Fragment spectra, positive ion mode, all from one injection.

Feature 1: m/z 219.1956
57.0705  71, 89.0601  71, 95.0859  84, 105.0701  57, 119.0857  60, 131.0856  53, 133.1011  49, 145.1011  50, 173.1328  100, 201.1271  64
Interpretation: Ion formula C12H27O3+; adduct and structure open. Elutes at 9.4 min.

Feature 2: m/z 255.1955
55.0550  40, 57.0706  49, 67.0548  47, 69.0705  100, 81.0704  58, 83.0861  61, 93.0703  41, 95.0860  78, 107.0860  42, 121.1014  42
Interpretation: [M+H-H2O]+ of C15H28O4; a weak lead is 14-methoxy-14-oxotetradecanoic acid, COC(=O)CCCCCCCCCCCCC(=O)O or something close to it. Confidence 0.51. Elutes at 9.3 min.
Candidates for C15H28O4 [M+H-H2O]+, with the chance of each: 0.26 14-methoxy-14-oxotetradecanoic acid, COC(=O)CCCCCCCCCCCCC(=O)O | 0.74 not listed
Assigned peaks: 55.0550 C4H7+ | 57.0706 C4H9+ | 67.0548 C5H7+ | 69.0705 C5H9+ | 81.0704 C6H9+ | 83.0861 C6H11+ | 93.0703 C7H9+ | 95.0860 C7H11+ | 107.0860 C8H11+ | 121.1014 C9H13+

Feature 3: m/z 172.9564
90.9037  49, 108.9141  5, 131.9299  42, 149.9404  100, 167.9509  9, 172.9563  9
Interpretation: Likely inorganic or metal-containing ion. Confidence 0.80. Elutes at 9.5 min.

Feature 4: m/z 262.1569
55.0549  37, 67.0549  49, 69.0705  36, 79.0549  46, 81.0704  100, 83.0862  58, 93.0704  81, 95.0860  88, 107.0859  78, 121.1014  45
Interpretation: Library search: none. No confident formula. Small ions: 121.1014 C9H13+, 107.0859 C8H11+, 95.0860 C7H11+, 93.0704 C7H9+, 83.0862 C6H11+, 81.0704 C6H9+, 79.0549 C6H7+, 69.0705 C5H9+, 67.0549 C5H7+. Elutes at 9.2 min.

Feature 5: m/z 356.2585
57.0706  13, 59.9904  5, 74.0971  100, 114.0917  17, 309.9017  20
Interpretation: Tentative composition C23H34NO2+. Confidence 0.58. Elutes at 9.2 min.
Assigned peaks: 57.0706 C4H9+ | 74.0971 C4H12N+ | 114.0917 C6H12NO+

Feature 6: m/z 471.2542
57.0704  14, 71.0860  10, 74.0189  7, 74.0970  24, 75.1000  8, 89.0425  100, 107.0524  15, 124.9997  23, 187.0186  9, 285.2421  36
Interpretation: Tentative composition C21H44O7PS+. Confidence 0.54. Elutes at 9.2 min.
Assigned peaks: 57.0704 C4H9+ | 71.0860 C5H11+ | 89.0425 C4H9S+ | 107.0524 C4H11OS+ | 124.9997 C2H6O4P+

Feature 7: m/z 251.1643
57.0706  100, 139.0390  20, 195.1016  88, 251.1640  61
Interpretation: Tentatively 3,5-Di-Tert-Butyl-4-Hydroxybenzoic Acid, CC(C)(C)c1cc(C(=O)O)cc(C(C)(C)C)c1O (C15H22O3, [M+H]+). Class: Benzene and substituted derivatives. Confidence 0.67. Elutes at 9.3 min.
Candidates for C15H22O3 [M+H]+, with the chance of each: 0.67 3,5-Di-Tert-Butyl-4-Hydroxybenzoic Acid, CC(C)(C)c1cc(C(=O)O)cc(C(C)(C)C)c1O | 0.33 not listed
Assigned peaks: 57.0706 C4H9+ | 139.0390 C7H7O3+ | 195.1016 C11H15O3+ loss of C4H8 | 251.1640 C15H23O3+ (precursor)

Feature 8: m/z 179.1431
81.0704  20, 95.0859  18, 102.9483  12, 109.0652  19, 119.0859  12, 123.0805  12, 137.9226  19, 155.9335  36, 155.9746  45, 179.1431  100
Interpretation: Likely formula C12H18O ([M+H]+, ion C12H19O+). Confidence 0.83. Elutes at 9.1 min.
Assigned peaks: 81.0704 C6H9+ loss of C6H10O | 95.0859 C7H11+ loss of C5H8O | 109.0652 C7H9O+ loss of C5H10 | 119.0859 C9H11+ loss of C3H8O | 123.0805 C8H11O+ loss of C4H8 | 179.1431 C12H19O+ (precursor)

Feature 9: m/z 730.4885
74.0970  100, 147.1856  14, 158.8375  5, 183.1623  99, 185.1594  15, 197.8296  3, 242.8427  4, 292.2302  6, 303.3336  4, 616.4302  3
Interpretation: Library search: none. Tentative formulas, best first: C42H68NO9+ 0.38. Small ions: 74.0970 C4H12N+. Elutes at 9.1 min.

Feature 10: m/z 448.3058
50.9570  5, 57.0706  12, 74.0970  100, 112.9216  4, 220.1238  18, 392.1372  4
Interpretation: Tentative composition C26H42NO5+. Confidence 0.66. Elutes at 9.3 min.
Assigned peaks: 57.0706 C4H9+ | 74.0970 C4H12N+

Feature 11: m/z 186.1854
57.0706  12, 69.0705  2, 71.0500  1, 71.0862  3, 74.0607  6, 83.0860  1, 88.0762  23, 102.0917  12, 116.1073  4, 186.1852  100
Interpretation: Likely undecanamide, CCCCCCCCCCC(N)=O or a close isomer (C11H23NO, [M+H]+). Class: Fatty Acyls. Confidence 0.73. Elutes at 9.2 min.
Candidates for C11H23NO [M+H]+, with the chance of each: 0.73 undecanamide, CCCCCCCCCCC(N)=O | 0.27 not listed
Assigned peaks: 57.0706 C4H9+ | 69.0705 C5H9+ | 71.0500 C4H7O+ | 71.0862 C5H11+ | 74.0607 C3H8NO+ | 83.0860 C6H11+ | 88.0762 C4H10NO+ loss of C7H14 | 102.0917 C5H12NO+ loss of C6H12 | 116.1073 C6H14NO+ loss of C5H10 | 186.1852 C11H24NO+ (precursor)

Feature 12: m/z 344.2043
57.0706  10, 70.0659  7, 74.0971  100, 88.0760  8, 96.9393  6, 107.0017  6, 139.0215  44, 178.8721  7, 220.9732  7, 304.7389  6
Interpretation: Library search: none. Tentative formulas, best first: C21H30NOS+ 0.74. Top candidate: [M+H]+ of C21H29NOS. If C21H30NOS+: fragments: 139.0215 C7H7OS+, 88.0760 C4H10NO+, 74.0971 C4H12N+, 70.0659 C4H8N+, 57.0706 C4H9+. Elutes at 9.3 min.

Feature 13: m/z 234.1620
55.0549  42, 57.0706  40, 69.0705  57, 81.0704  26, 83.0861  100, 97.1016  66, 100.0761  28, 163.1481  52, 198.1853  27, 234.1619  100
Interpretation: Tentative composition C12H25ClNO+. Confidence 0.54. Elutes at 9.4 min.
Candidates for C12H24ClNO [M+H]+, with the chance of each: 0.37 12-chlorododecanamide, NC(=O)CCCCCCCCCCCCl | 0.63 not listed
Assigned peaks: 55.0549 C4H7+ | 57.0706 C4H9+ | 69.0705 C5H9+ | 81.0704 C6H9+ | 83.0861 C6H11+ | 97.1016 C7H13+ | 100.0761 C5H10NO+ | 198.1853 C12H24NO+ loss of HCl | 234.1619 C12H25ClNO+ (precursor)

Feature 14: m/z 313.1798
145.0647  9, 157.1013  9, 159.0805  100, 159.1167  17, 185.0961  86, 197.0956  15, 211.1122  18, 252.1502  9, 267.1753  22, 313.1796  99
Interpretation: Likely formula C20H24O3 ([M+H]+, ion C20H25O3+). Class: Prenol lipids. Confidence 0.79. Elutes at 9.1 min.
Candidates, with the chance of each: 0.09 C=C(C)c1ccc2c(c1)C(=O)CC1C(C)(C(=O)O)CCCC21C as [M+H]+ (in silico) | 0.08 15-Hydroxy-7-oxodehydroabietic acid, CC(C)(O)c1ccc2c(c1)C(=O)CC1C(C)(C(=O)O)CCCC21C as [M+H-H2O]+ | 0.83 not listed
Assigned peaks: 145.0647 C10H9O+ | 157.1013 C12H13+ | 159.0805 C11H11O+ | 159.1167 C12H15+ | 185.0961 C13H13O+ | 211.1122 C15H15O+ | 267.1753 C19H23O+ loss of CH2O2 | 313.1796 C20H25O3+ (precursor)

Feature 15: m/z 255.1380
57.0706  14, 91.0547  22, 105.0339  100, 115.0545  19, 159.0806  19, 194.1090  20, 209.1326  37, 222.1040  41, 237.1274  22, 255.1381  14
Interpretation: Likely formula C17H18O2 ([M+H]+, ion C17H19O2+). Confidence 0.86. Elutes at 9.5 min.
Assigned peaks: 57.0706 C4H9+ | 91.0547 C7H7+ | 105.0339 C7H5O+ | 115.0545 C9H7+ | 159.0806 C11H11O+ loss of C6H8O | 194.1090 C15H14+• | 209.1326 C16H17+ loss of CH2O2 | 222.1040 C16H14O+• | 237.1274 C17H17O+ loss of H2O | 255.1381 C17H19O2+ (precursor)

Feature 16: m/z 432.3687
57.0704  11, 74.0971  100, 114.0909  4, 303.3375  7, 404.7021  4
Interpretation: Ion formula C24H50NO5+; adduct and structure open. A better scan would help confirm this. Confidence 0.91. Elutes at 9.2 min.
Assigned peaks: 57.0704 C4H9+ | 74.0971 C4H12N+ | 114.0909 C6H12NO+

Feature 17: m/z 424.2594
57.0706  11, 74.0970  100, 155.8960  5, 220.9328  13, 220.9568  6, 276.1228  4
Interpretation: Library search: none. Tentative formulas, best first: C25H34N3O3+ 0.12. Small ions: 74.0970 C4H12N+. Elutes at 9.5 min.

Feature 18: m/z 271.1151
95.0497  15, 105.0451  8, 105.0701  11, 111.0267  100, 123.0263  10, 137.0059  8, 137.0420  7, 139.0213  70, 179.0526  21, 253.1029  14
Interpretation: Likely formula C17H18OS ([M+H]+, ion C17H19OS+). Confidence 0.79. Elutes at 9.2 min.
Assigned peaks: 95.0497 C6H7O+ | 105.0701 C8H9+ | 111.0267 C6H7S+ | 123.0263 C7H7S+ | 137.0059 C7H5OS+ | 137.0420 C8H9S+ | 139.0213 C7H7OS+ | 179.0526 C10H11OS+ loss of C7H8

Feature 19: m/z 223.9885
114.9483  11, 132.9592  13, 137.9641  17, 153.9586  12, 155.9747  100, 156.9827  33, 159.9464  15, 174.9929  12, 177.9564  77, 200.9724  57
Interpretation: Likely inorganic or metal-containing ion. Confidence 0.80. Elutes at 9.1 min.

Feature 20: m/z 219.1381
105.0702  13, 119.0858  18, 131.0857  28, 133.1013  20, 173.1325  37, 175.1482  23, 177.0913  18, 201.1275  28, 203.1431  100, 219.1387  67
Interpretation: Ion formula C14H19O2+; adduct and structure open. Confidence 0.99. Elutes at 9.3 min.
Assigned peaks: 105.0702 C8H9+ | 119.0858 C9H11+ | 131.0857 C10H11+ loss of C4H8O2 | 133.1013 C10H13+ loss of C4H6O2 | 173.1325 C13H17+ loss of CH2O2 | 175.1482 C13H19+ loss of CO2 | 177.0913 C11H13O2+ loss of C3H6 | 201.1275 C14H17O+ loss of H2O | 219.1387 C14H19O2+ (precursor)

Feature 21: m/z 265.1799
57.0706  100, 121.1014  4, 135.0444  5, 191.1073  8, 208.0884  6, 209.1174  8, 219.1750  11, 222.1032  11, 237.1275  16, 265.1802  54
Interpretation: Likely formula C16H24O3 ([M+H]+, ion C16H25O3+). Confidence 0.90. Elutes at 9.3 min.
Candidates for C16H24O3 [M+H]+, with the chance of each: 0.13 2-(3,5-ditert-butyl-4-hydroxyphenyl)acetic acid, CC(C)(C)c1cc(CC(=O)O)cc(C(C)(C)C)c1O | 0.03 1-(3,5-ditert-butyl-4-hydroxyphenyl)-2-hydroxyethanone, CC(C)(C)c1cc(C(=O)CO)cc(C(C)(C)C)c1O (in silico) | 0.84 not listed
Assigned peaks: 57.0706 C4H9+ | 135.0444 C8H7O2+ | 191.1073 C12H15O2+ loss of C4H10O | 209.1174 C12H17O3+ loss of C4H8 | 219.1750 C15H23O+ loss of CH2O2 | 265.1802 C16H25O3+ (precursor)

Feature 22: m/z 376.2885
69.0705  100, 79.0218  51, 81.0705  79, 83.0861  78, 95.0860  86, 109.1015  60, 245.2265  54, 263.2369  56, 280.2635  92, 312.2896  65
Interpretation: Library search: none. No confident formula. Small ions: 109.1015 C8H13+, 95.0860 C7H11+, 83.0861 C6H11+, 81.0705 C6H9+, 69.0705 C5H9+. Elutes at 9.4 min.

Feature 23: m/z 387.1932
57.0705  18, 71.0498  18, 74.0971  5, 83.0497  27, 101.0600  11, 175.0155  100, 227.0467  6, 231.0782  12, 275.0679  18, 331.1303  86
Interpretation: Tentative composition C21H27N2O5+. Confidence 0.75. Elutes at 9.1 min.
Assigned peaks: 57.0705 C4H9+ | 71.0498 C4H7O+ | 74.0971 C4H12N+ | 83.0497 C5H7O+ | 101.0600 C5H9O2+ | 227.0467 C12H7N2O3+ | 275.0679 C13H11N2O5+ | 331.1303 C17H19N2O5+ loss of C4H8

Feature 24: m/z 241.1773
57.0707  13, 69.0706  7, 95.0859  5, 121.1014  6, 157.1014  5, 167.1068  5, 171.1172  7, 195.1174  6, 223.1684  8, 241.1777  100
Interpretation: Ion formula C12H26NaO3+; adduct and structure open. This ion alone may not settle the call. Elutes at 9.4 min.

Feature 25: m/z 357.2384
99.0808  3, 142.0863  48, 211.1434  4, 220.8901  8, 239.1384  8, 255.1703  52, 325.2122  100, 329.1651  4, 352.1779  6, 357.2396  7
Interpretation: Likely formula C18H32N2O5 ([M+H]+, ion C18H33N2O5+). Confidence 0.72. Elutes at 9.3 min.
Assigned peaks: 142.0863 C7H12NO2+ | 255.1703 C13H23N2O3+ | 357.2396 C18H33N2O5+ (precursor)

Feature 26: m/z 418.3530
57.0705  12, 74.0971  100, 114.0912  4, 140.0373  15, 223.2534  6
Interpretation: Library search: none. Tentative formulas, best first: C23H48NO5+ 0.50. Small ions: 74.0971 C4H12N+, 57.0705 C4H9+. Elutes at 9.2 min.

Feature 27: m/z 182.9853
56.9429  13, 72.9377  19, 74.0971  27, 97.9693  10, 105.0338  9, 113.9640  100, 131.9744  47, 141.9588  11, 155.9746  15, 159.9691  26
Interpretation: Likely inorganic or metal-containing ion. Confidence 0.80. Elutes at 9.3 min.

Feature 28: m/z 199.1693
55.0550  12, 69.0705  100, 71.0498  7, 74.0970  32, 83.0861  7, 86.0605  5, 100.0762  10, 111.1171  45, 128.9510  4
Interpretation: Likely formula C12H22O2 ([M+H]+, ion C12H23O2+). Confidence 0.88. Elutes at 9.1 min.
Assigned peaks: 55.0550 C4H7+ | 69.0705 C5H9+ | 71.0498 C4H7O+ | 83.0861 C6H11+ | 111.1171 C8H15+ loss of C4H8O2

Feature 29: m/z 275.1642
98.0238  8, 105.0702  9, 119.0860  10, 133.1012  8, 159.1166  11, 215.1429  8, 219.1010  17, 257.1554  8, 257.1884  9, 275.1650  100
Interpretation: Ion formula C17H23O3+; adduct and structure open. Confidence 0.98. Elutes at 9.2 min.
Assigned peaks: 105.0702 C8H9+ | 119.0860 C9H11+ | 133.1012 C10H13+ | 159.1166 C12H15+ | 215.1429 C15H19O+ loss of C2H4O2 | 257.1554 C17H21O2+ loss of H2O | 275.1650 C17H23O3+ (precursor)

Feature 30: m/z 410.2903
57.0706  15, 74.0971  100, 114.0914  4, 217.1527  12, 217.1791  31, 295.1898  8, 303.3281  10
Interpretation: Tentative composition C23H40NO5+. Confidence 0.78. Elutes at 9.1 min.
Assigned peaks: 57.0706 C4H9+ | 74.0971 C4H12N+ | 114.0914 C6H12NO+

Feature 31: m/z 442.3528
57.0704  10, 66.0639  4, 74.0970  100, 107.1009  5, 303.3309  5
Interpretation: Tentative composition C25H48NO5+. Confidence 0.83. Elutes at 9.5 min.
Assigned peaks: 57.0704 C4H9+ | 74.0970 C4H12N+

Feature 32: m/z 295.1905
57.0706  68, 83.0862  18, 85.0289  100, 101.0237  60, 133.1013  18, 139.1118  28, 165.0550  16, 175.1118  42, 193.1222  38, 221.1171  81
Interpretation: Likely formula C17H26O4 ([M+H]+, ion C17H27O4+). Confidence 0.88. Elutes at 9.1 min.
Assigned peaks: 57.0706 C4H9+ | 83.0862 C6H11+ | 85.0289 C4H5O2+ | 101.0237 C4H5O3+ | 133.1013 C10H13+ | 139.1118 C9H15O+ | 165.0550 C9H9O3+ | 175.1118 C12H15O+ | 193.1222 C12H17O2+ | 221.1171 C13H17O3+ loss of C4H10O

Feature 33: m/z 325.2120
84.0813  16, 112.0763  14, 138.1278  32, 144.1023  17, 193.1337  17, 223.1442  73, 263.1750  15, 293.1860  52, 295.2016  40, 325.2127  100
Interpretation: Tentative composition C17H29N2O4+. Confidence 0.59. Elutes at 9.3 min.
Assigned peaks: 84.0813 C5H10N+ | 112.0763 C6H10NO+ | 138.1278 C9H16N+ | 144.1023 C7H14NO2+ | 193.1337 C11H17N2O+ | 223.1442 C12H19N2O2+ | 293.1860 C16H25N2O3+ loss of CH4O | 295.2016 C16H27N2O3+ loss of CH2O | 325.2127 C17H29N2O4+ (precursor)

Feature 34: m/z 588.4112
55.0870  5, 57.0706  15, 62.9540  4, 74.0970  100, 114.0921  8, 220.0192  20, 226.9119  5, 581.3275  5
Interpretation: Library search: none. No confident formula. Small ions: 114.0921 C6H12NO+, 74.0970 C4H12N+. Elutes at 9.1 min.

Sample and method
Source given for the study: environmental samples
MS platform: Q Exactive
Run details: setting: shipboard incubation experiment; method: LC-MS/MS positive mode, Q Exactive; material: seawater dissolved organic matter (PPL extract)
Dataset: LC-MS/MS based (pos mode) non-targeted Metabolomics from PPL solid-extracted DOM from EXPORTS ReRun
